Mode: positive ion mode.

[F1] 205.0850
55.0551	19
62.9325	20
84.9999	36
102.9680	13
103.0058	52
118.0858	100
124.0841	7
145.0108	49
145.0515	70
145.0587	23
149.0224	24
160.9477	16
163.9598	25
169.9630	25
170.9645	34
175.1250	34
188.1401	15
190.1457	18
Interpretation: Tentative composition C12H13O3+. This spectrum alone may not be enough to confirm it. Much of the strong signal is not assigned to this ion. Eluted at 5 s.

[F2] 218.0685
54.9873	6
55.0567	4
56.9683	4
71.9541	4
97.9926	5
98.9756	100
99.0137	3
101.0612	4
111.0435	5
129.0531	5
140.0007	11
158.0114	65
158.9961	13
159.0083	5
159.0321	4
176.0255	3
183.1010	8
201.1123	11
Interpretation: Likely calcium adduct ion: CaC7H16NO4+. (p = 0.62). Eluted at 6 s.

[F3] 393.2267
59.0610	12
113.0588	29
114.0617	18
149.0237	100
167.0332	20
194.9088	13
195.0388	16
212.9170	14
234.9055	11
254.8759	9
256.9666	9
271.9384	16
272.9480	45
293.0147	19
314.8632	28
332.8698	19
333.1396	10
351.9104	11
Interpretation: Tentative composition C22H33O6+. Eluted at 7 s.

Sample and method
Sample origin: Mus musculus
Time: 36 weeks of age
Method: QTOF positive mode
Genotype: wild type
Treatment: high-fat diet (54% kcal lard)
Material: sciatic nerve
Strain: BKS (C57BLKS/J)
Dataset: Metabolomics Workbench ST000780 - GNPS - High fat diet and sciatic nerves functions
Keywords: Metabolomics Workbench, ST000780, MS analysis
